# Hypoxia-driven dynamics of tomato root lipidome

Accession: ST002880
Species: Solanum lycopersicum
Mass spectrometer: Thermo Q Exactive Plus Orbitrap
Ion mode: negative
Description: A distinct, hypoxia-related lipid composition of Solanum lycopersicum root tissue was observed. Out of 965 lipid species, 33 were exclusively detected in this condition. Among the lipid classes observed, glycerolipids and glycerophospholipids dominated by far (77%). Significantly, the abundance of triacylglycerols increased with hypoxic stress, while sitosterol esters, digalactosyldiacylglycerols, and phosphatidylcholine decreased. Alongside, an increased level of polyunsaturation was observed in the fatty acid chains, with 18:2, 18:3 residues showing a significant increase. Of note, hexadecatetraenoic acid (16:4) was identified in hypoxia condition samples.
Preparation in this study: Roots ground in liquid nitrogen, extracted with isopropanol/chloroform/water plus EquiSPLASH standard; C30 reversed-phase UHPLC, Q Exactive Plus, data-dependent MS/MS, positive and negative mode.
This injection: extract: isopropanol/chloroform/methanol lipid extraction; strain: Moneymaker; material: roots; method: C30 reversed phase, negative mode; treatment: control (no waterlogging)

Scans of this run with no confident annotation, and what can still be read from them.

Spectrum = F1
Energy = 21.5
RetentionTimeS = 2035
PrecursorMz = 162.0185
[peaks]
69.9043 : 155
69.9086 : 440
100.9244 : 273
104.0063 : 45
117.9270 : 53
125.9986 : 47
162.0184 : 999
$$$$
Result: Likely inorganic or metal-containing ion. (p = 0.80) The spectrum may be mixed.

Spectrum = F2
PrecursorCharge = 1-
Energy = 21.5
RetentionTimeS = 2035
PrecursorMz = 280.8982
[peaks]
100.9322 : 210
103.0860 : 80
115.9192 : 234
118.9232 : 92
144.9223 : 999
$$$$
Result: Likely inorganic or metal-containing ion. (p = 0.80)

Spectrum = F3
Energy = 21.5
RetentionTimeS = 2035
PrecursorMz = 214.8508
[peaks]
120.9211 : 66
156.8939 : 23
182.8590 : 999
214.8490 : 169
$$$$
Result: Likely inorganic or metal-containing ion. This scan alone may not settle the call. (p = 0.78) The spectrum may be mixed.

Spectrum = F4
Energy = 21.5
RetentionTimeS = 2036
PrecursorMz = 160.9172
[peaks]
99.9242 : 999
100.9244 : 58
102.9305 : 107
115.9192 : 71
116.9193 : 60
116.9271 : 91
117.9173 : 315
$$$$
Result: Likely inorganic or metal-containing ion. (p = 0.80) The spectrum may be mixed.

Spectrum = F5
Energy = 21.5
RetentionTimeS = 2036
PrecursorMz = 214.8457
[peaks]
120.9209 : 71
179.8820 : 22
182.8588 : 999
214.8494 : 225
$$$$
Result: Likely inorganic or metal-containing ion. This scan alone may not settle the call. (p = 0.78) The spectrum may be mixed.

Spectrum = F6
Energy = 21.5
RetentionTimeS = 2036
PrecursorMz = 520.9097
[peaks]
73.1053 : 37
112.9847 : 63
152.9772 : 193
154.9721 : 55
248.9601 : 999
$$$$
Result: Likely inorganic or metal-containing ion. (p = 0.80)

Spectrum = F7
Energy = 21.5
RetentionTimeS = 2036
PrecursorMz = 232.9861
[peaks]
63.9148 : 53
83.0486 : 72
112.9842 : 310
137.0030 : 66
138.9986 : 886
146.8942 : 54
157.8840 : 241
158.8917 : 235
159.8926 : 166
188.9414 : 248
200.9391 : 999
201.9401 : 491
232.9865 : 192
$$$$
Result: Likely inorganic or metal-containing ion. (p = 0.80) The spectrum may be mixed.

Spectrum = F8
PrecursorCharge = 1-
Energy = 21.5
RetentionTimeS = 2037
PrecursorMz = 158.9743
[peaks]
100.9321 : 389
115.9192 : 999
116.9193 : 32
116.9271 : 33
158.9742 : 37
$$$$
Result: Likely inorganic or metal-containing ion. (p = 0.80)

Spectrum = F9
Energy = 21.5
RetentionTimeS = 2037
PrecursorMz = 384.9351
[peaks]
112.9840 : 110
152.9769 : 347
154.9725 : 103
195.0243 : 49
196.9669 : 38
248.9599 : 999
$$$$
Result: Likely inorganic or metal-containing ion. (p = 0.80)

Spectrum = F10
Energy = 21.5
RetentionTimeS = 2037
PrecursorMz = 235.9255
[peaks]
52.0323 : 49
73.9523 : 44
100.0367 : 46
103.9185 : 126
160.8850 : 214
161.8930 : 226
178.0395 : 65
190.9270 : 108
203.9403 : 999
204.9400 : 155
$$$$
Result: Likely inorganic or metal-containing ion. (p = 0.80) The spectrum may be mixed.

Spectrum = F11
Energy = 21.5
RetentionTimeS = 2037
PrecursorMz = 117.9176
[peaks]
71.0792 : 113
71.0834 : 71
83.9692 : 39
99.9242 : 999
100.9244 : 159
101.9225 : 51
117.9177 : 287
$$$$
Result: Likely inorganic or metal-containing ion. This scan alone may not settle the call. (p = 0.78) The spectrum may be mixed.

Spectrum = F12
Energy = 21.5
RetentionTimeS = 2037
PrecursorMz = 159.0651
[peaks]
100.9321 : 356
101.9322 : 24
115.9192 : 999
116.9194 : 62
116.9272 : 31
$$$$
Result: Likely inorganic or metal-containing ion. (p = 0.80) The spectrum may be mixed.

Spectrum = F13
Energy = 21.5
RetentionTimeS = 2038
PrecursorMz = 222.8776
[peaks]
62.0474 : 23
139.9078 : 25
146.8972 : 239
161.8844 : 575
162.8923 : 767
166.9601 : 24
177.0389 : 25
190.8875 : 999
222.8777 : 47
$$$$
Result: Likely inorganic or metal-containing ion. (p = 0.80)

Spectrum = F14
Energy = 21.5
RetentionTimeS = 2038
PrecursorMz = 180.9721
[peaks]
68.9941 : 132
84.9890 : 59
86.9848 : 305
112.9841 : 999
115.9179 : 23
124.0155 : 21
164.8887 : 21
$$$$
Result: Likely inorganic or metal-containing ion. (p = 0.80)

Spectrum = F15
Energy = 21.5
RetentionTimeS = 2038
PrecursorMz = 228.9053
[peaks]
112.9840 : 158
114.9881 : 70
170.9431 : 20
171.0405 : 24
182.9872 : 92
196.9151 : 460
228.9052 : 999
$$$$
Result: Likely inorganic or metal-containing ion. (p = 0.80)

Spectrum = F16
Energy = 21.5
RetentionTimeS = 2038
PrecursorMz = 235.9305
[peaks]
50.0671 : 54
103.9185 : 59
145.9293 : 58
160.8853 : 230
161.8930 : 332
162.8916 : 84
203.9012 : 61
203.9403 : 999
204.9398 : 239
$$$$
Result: Likely inorganic or metal-containing ion. (p = 0.80)

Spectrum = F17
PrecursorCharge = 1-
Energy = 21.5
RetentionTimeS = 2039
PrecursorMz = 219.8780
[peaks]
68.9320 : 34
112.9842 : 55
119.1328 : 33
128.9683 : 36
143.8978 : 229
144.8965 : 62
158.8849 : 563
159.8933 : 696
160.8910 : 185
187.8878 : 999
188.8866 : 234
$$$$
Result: Likely inorganic or metal-containing ion. (p = 0.80)

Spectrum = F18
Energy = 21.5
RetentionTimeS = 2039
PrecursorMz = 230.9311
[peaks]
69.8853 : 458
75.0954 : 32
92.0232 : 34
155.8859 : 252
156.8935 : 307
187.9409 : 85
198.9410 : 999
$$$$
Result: Likely inorganic or metal-containing ion. (p = 0.80)

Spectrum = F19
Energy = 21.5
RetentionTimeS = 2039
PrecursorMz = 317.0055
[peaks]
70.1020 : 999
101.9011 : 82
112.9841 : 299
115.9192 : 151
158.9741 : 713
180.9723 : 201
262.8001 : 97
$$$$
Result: Likely inorganic or metal-containing ion. (p = 0.80)
